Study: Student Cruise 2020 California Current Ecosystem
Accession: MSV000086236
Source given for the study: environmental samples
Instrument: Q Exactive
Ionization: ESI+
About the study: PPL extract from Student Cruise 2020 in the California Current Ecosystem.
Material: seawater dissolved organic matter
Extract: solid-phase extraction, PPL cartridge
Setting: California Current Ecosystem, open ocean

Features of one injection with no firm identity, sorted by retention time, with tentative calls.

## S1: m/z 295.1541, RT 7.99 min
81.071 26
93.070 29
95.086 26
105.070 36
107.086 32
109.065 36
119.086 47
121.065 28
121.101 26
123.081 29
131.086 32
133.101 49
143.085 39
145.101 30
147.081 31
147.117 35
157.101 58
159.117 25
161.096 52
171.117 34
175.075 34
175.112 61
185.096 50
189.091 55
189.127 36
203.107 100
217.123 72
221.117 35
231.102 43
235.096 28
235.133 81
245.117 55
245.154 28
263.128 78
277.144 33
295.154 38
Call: Likely formula C16H22O5 ([M+H]+, ion C16H23O5+). Estimated probability 0.83.
Fragment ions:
- 81.071 C6H9+
- 93.070 C7H9+
- 95.086 C7H11+
- 105.070 C8H9+ (loss of C8H14O5)
- 107.086 C8H11+ (loss of C8H12O5)
- 109.065 C7H9O+ (loss of C9H14O4)
- 119.086 C9H11+ (loss of C7H12O5)
- 121.065 C8H9O+ (loss of C8H14O4)
- 121.101 C9H13+ (loss of C7H10O5)
- 123.081 C8H11O+ (loss of C8H12O4)
- 131.086 C10H11+ (loss of C6H12O5)
- 143.085 C11H11+ (loss of C5H12O5)
- 147.081 C10H11O+ (loss of C6H12O4)
- 147.117 C11H15+ (loss of C5H8O5)
- 157.101 C12H13+ (loss of C4H10O5)
- 159.117 C12H15+ (loss of C4H8O5)
- 161.096 C11H13O+ (loss of C5H10O4)
- 171.117 C13H15+ (loss of C3H8O5)
- 175.075 C11H11O2+ (loss of C5H12O3)
- 175.112 C12H15O+ (loss of C4H8O4)
- 185.096 C13H13O+ (loss of C3H10O4)
- 189.091 C12H13O2+ (loss of C4H10O3)
- 203.107 C13H15O2+ (loss of C3H8O3)
- 217.123 C14H17O2+ (loss of C2H6O3)
- 231.102 C14H15O3+ (loss of C2H8O2)
- 245.117 C15H17O3+ (loss of CH6O2)
- 263.128 C15H19O4+ (loss of CH4O)
- 277.144 C16H21O4+ (loss of H2O)
- 295.154 precursor

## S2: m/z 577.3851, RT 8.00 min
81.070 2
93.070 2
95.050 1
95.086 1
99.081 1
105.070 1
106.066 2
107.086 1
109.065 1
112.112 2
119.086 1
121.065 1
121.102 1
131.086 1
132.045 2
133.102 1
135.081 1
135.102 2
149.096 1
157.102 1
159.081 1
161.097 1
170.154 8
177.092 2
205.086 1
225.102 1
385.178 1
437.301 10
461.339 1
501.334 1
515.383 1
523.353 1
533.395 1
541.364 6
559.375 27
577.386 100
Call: Ion formula probably C32H53N2O7+. Estimated probability 0.88.
Fragment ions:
- 81.070 C6H9+
- 93.070 C7H9+
- 95.050 C6H7O+
- 99.081 C6H11O+
- 106.066 C7H8N+
- 112.112 C7H14N+
- 119.086 C9H11+
- 131.086 C10H11+
- 132.045 C8H6NO+
- 135.102 C6H15O3+
- 149.096 C10H13O+
- 159.081 C11H11O+
- 170.154 C10H20NO+
- 177.092 C11H13O2+
- 461.339 C27H45N2O4+ (loss of C5H8O3)
- 541.364 C32H49N2O5+ (loss of 2 H2O)
- 559.375 C32H51N2O6+ (loss of H2O)
- 577.386 precursor

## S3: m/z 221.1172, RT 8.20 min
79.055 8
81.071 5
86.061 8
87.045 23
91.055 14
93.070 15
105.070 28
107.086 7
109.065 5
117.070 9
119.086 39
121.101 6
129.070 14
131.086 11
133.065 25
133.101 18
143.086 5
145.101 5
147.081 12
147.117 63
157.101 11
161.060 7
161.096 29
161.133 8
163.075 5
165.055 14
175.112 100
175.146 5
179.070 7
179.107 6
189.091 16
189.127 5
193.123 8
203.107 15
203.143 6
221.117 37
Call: Likely formula C13H16O3 ([M+H]+, ion C13H17O3+). Estimated probability 0.74.
Fragment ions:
- 79.055 C6H7+ (loss of C7H10O3)
- 81.071 C6H9+ (loss of C7H8O3)
- 87.045 C4H7O2+ (loss of C9H10O)
- 91.055 C7H7+ (loss of C6H10O3)
- 93.070 C7H9+ (loss of C6H8O3)
- 105.070 C8H9+ (loss of C5H8O3)
- 107.086 C8H11+ (loss of C5H6O3)
- 109.065 C7H9O+ (loss of C6H8O2)
- 117.070 C9H9+ (loss of C4H8O3)
- 119.086 C9H11+ (loss of C4H6O3)
- 121.101 C9H13+ (loss of C4H4O3)
- 129.070 C10H9+ (loss of C3H8O3)
- 131.086 C10H11+ (loss of C3H6O3)
- 133.065 C9H9O+ (loss of C4H8O2)
- 143.086 C11H11+ (loss of C2H6O3)
- 147.081 C10H11O+ (loss of C3H6O2)
- 147.117 C11H15+ (loss of C2H2O3)
- 157.101 C12H13+ (loss of CH2O2 + H2O)
- 161.060 C10H9O2+ (loss of C3H8O)
- 161.096 C11H13O+ (loss of C2H4O2)
- 163.075 C10H11O2+ (loss of C3H6O)
- 165.055 C9H9O3+ (loss of C4H8)
- 175.112 C12H15O+ (loss of CH2O2)
- 179.070 C10H11O3+ (loss of C3H6)
- 179.107 C11H15O2+ (loss of C2H2O)
- 189.091 C12H13O2+ (loss of CH4O)
- 193.123 C12H17O2+ (loss of CO)
- 203.107 C13H15O2+ (loss of H2O)
- 221.117 precursor

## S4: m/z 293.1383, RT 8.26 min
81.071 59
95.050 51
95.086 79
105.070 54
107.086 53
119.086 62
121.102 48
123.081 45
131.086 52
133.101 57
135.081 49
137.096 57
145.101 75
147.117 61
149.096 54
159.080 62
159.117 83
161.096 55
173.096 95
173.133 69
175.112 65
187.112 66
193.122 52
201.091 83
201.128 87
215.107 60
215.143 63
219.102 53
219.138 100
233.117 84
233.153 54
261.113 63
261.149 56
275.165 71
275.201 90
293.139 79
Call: The ion is C16H21O5+. Estimated probability 0.96.
Fragment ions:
- 81.071 C6H9+
- 95.050 C6H7O+ (loss of C10H14O4)
- 95.086 C7H11+ (loss of C9H10O5)
- 105.070 C8H9+ (loss of C8H12O5)
- 107.086 C8H11+ (loss of C8H10O5)
- 119.086 C9H11+ (loss of C7H10O5)
- 121.102 C9H13+ (loss of C7H8O5)
- 123.081 C8H11O+ (loss of C8H10O4)
- 131.086 C10H11+ (loss of C6H10O5)
- 135.081 C9H11O+ (loss of C7H10O4)
- 137.096 C9H13O+ (loss of C7H8O4)
- 147.117 C11H15+ (loss of C5H6O5)
- 149.096 C10H13O+ (loss of C6H8O4)
- 159.080 C11H11O+ (loss of C5H10O4)
- 159.117 C12H15+ (loss of C4H6O5)
- 161.096 C11H13O+ (loss of C5H8O4)
- 173.096 C12H13O+ (loss of C4H8O4)
- 173.133 C13H17+ (loss of C3H4O5)
- 175.112 C12H15O+ (loss of C4H6O4)
- 187.112 C13H15O+ (loss of C3H6O4)
- 193.122 C12H17O2+ (loss of C4H4O3)
- 201.091 C13H13O2+ (loss of C3H8O3)
- 201.128 C14H17O+ (loss of C2H4O4)
- 215.107 C14H15O2+ (loss of C2H6O3)
- 219.102 C13H15O3+ (loss of C3H6O2)
- 261.113 C15H17O4+ (loss of CH4O)
- 293.139 precursor

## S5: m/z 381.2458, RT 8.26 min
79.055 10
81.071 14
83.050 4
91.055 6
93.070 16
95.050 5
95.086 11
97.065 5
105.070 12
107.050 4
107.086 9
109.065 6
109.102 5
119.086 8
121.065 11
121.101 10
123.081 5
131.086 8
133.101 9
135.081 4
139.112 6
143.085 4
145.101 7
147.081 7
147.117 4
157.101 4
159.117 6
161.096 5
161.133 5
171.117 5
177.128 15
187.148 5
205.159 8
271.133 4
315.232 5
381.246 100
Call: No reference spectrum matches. Formula: undetermined. Low-mass fragments fit 157.101 C12H13+, 135.081 C9H11O+, 131.086 C10H11+, 123.081 C8H11O+, 121.101 C9H13+, 121.065 C8H9O+, 119.086 C9H11+, 109.102 C8H13+, 109.065 C7H9O+, 107.086 C8H11+, 107.050 C7H7O+, 105.070 C8H9+, 97.065 C6H9O+, 95.086 C7H11+, 95.050 C6H7O+, 93.070 C7H9+, 91.055 C7H7+, 83.050 C5H7O+, 81.071 C6H9+, 79.055 C6H7+. Often a marker: 91.055 (benzyl or tropylium); isomers are possible.

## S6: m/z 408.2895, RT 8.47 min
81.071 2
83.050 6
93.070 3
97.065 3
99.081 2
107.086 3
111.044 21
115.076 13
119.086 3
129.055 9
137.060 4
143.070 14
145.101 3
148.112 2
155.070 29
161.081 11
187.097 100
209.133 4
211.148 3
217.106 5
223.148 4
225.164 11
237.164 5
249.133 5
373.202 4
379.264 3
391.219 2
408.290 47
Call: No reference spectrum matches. Formula: undetermined. Low-mass fragments fit 129.055 C6H9O3+, 115.076 C6H11O2+, 111.044 C6H7O2+, 83.050 C5H7O+.

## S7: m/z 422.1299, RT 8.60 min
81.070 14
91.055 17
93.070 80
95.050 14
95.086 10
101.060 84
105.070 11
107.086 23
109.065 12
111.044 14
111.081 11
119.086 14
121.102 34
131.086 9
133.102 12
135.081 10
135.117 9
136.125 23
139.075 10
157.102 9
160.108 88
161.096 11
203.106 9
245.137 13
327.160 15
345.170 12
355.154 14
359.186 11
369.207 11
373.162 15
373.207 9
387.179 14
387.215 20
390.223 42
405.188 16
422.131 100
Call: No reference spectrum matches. Formula: undetermined. Low-mass fragments fit 161.096 C11H13O+, 157.102 C12H13+, 135.081 C9H11O+, 131.086 C10H11+, 121.102 C9H13+, 119.086 C9H11+, 111.081 C7H11O+, 111.044 C6H7O2+, 109.065 C7H9O+, 107.086 C8H11+, 105.070 C8H9+, 101.060 C5H9O2+, 95.086 C7H11+, 95.050 C6H7O+, 93.070 C7H9+, 91.055 C7H7+, 81.070 C6H9+. Often a marker: 91.055 (benzyl or tropylium); isomers are possible.

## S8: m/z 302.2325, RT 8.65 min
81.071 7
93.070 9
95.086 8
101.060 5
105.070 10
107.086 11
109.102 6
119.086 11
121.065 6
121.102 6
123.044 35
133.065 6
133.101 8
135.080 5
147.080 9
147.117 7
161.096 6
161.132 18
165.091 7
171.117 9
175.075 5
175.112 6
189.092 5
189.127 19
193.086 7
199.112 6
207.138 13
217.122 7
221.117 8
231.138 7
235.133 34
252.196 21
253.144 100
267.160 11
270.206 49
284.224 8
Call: The ion is C16H32NO4+. This scan alone may not settle the call.

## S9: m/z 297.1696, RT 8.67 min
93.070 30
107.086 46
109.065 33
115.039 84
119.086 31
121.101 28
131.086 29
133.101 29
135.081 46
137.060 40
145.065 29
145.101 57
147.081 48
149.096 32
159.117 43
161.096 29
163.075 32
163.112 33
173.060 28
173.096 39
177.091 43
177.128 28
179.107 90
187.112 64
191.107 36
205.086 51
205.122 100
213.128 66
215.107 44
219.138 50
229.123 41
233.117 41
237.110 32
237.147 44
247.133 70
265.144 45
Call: Likely formula C16H24O5 ([M+H]+, ion C16H25O5+). Estimated probability 0.85.
Fragment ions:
- 93.070 C7H9+
- 107.086 C8H11+ (loss of C8H14O5)
- 109.065 C7H9O+ (loss of C9H16O4)
- 115.039 C5H7O3+ (loss of C11H18O2)
- 119.086 C9H11+ (loss of C7H14O5)
- 121.101 C9H13+ (loss of C7H12O5)
- 131.086 C10H11+ (loss of C6H14O5)
- 135.081 C9H11O+ (loss of C7H14O4)
- 137.060 C8H9O2+ (loss of C8H16O3)
- 145.065 C10H9O+ (loss of C6H16O4)
- 147.081 C10H11O+ (loss of C6H14O4)
- 149.096 C10H13O+ (loss of C6H12O4)
- 159.117 C12H15+ (loss of C4H10O5)
- 161.096 C11H13O+ (loss of C5H12O4)
- 163.075 C10H11O2+ (loss of C6H14O3)
- 163.112 C11H15O+ (loss of C5H10O4)
- 177.091 C11H13O2+ (loss of C5H12O3)
- 177.128 C12H17O+ (loss of C4H8O4)
- 179.107 C11H15O2+ (loss of C5H10O3)
- 187.112 C13H15O+ (loss of C3H10O4)
- 191.107 C12H15O2+ (loss of C4H10O3)
- 205.122 C13H17O2+ (loss of C3H8O3)
- 213.128 C15H17O+ (loss of CH8O4)
- 215.107 C14H15O2+ (loss of C2H10O3)
- 219.138 C14H19O2+ (loss of C2H6O3)
- 229.123 C15H17O2+ (loss of CH8O3)
- 265.144 C15H21O4+ (loss of CH4O)

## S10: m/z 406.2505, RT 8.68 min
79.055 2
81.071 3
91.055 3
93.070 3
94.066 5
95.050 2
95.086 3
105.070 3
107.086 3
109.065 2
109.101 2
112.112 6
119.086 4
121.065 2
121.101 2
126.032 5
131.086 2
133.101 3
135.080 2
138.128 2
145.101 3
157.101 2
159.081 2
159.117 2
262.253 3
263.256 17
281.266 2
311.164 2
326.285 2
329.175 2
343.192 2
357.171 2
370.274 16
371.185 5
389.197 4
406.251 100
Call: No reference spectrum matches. Formula: undetermined. Losses from the precursor: HCl to 370.274, HPO3 to 326.285. Low-mass fragments fit 159.117 C12H15+, 157.101 C12H13+, 121.101 C9H13+, 121.065 C8H9O+, 119.086 C9H11+, 112.112 C7H14N+, 109.101 C8H13+, 109.065 C7H9O+, 107.086 C8H11+, 105.070 C8H9+, 95.086 C7H11+, 95.050 C6H7O+, 94.066 C6H8N+, 93.070 C7H9+, 91.055 C7H7+, 81.071 C6H9+, 79.055 C6H7+. Often a marker: 91.055 (benzyl or tropylium); isomers are possible.

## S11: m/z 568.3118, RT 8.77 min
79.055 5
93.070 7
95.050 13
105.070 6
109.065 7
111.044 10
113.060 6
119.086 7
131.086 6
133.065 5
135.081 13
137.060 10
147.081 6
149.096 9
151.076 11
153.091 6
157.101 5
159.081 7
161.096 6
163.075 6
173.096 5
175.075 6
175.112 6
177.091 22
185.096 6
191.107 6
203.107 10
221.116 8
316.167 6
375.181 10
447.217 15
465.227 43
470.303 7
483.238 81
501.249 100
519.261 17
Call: Likely formula C29H42O10 ([M+NH4]+, ion C29H46NO10+).

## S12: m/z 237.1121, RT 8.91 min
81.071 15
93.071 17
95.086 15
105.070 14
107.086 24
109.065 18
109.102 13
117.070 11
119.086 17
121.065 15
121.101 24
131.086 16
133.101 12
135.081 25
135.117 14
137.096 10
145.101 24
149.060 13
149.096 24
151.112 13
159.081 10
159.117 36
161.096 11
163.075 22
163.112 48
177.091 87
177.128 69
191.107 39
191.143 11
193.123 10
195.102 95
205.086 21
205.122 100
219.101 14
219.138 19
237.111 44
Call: The ion is C13H17O4+. Estimated probability 1.00.
Fragment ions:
- 81.071 C6H9+ (loss of C7H8O4)
- 93.071 C7H9+ (loss of C6H8O4)
- 95.086 C7H11+ (loss of C6H6O4)
- 105.070 C8H9+ (loss of C5H8O4)
- 107.086 C8H11+ (loss of C5H6O4)
- 109.065 C7H9O+ (loss of C6H8O3)
- 109.102 C8H13+ (loss of C5H4O4)
- 117.070 C9H9+ (loss of C4H8O4)
- 119.086 C9H11+ (loss of C4H6O4)
- 121.065 C8H9O+ (loss of C5H8O3)
- 121.101 C9H13+ (loss of C4H4O4)
- 131.086 C10H11+ (loss of C3H6O4)
- 135.081 C9H11O+ (loss of C4H6O3)
- 135.117 C10H15+ (loss of C3H2O4)
- 137.096 C9H13O+ (loss of C4H4O3)
- 149.060 C9H9O2+ (loss of C4H8O2)
- 149.096 C10H13O+ (loss of C3H4O3)
- 151.112 C10H15O+ (loss of C3H2O3)
- 159.081 C11H11O+ (loss of C2H6O3)
- 159.117 C12H15+ (loss of CH2O4)
- 161.096 C11H13O+ (loss of C2H4O3)
- 163.075 C10H11O2+ (loss of C3H6O2)
- 163.112 C11H15O+ (loss of C2H2O3)
- 177.091 C11H13O2+ (loss of C2H4O2)
- 191.107 C12H15O2+ (loss of CH2O2)
- 193.123 C12H17O2+ (loss of CO2)
- 195.102 C11H15O3+ (loss of C2H2O)
- 205.086 C12H13O3+ (loss of CH4O)
- 237.111 precursor

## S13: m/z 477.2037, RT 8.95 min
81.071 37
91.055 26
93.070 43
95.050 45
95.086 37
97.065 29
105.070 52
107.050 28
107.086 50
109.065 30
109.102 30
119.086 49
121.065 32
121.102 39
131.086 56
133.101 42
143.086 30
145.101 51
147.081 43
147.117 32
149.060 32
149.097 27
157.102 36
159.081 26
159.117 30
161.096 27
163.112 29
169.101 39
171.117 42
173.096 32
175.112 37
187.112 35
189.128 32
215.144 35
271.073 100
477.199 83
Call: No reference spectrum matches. Formula: undetermined. Low-mass fragments fit 163.112 C11H15O+, 161.096 C11H13O+, 157.102 C12H13+, 149.097 C10H13O+, 147.081 C10H11O+, 131.086 C10H11+, 121.102 C9H13+, 121.065 C8H9O+, 119.086 C9H11+, 109.102 C8H13+, 109.065 C7H9O+, 107.086 C8H11+, 107.050 C7H7O+, 105.070 C8H9+, 97.065 C6H9O+, 95.086 C7H11+, 95.050 C6H7O+, 93.070 C7H9+, 91.055 C7H7+, 81.071 C6H9+. Often a marker: 91.055 (benzyl or tropylium); isomers are possible.

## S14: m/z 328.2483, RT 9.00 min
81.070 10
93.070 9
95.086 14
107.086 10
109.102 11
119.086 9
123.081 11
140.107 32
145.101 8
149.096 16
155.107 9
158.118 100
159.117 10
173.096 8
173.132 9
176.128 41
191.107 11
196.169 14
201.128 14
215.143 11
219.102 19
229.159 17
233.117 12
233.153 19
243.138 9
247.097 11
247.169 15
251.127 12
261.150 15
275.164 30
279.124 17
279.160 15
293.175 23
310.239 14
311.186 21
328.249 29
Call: Likely CC(C)CC1NC(=O)CCCCCCCC(C)OC(=O)CC1O or a close isomer (C18H33NO4, [M+H]+). This scan alone may not settle the call. Estimated probability 0.73.
Fragment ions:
- 81.070 C6H9+
- 93.070 C7H9+
- 95.086 C7H11+
- 107.086 C8H11+
- 109.102 C8H13+
- 119.086 C9H11+
- 123.081 C8H11O+
- 140.107 C8H14NO+ (loss of C10H20O3)
- 149.096 C10H13O+ (loss of C8H21NO3)
- 155.107 C9H15O2+ (loss of C9H19NO2)
- 158.118 C8H16NO2+ (loss of C10H18O2)
- 159.117 C12H15+ (loss of C6H19NO4)
- 173.096 C12H13O+ (loss of C6H21NO3)
- 173.132 C13H17+ (loss of C5H17NO4)
- 176.128 C8H18NO3+ (loss of C10H16O)
- 215.143 C15H19O+ (loss of C3H15NO3)
- 229.159 C16H21O+ (loss of C2H13NO3)
- 247.169 C16H23O2+ (loss of C2H11NO2)
- 310.239 C18H32NO3+ (loss of H2O)
- 328.249 precursor

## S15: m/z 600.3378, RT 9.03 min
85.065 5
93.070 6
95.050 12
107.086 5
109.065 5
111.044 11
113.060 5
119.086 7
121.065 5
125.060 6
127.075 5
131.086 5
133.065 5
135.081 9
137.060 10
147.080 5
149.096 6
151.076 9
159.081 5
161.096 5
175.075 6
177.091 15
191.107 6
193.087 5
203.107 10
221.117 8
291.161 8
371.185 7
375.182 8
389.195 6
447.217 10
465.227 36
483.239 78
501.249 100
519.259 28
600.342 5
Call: Ion formula probably C30H50NO11+.

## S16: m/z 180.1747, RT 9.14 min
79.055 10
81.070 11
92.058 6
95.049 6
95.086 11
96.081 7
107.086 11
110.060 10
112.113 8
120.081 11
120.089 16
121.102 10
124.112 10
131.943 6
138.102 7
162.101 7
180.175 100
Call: Ion formula probably C12H22N+. Possibly formed in the source. Estimated probability 0.84.
Fragment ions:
- 79.055 C6H7+ (loss of C6H15N)
- 81.070 C6H9+ (loss of C6H13N)
- 95.086 C7H11+ (loss of C5H11N)
- 96.081 C6H10N+ (loss of C6H12)
- 107.086 C8H11+ (loss of C4H11N)
- 112.113 C7H14N+ (loss of C5H8)
- 121.102 C9H13+ (loss of C3H9N)
- 124.112 C8H14N+ (loss of C4H8)
- 180.175 precursor
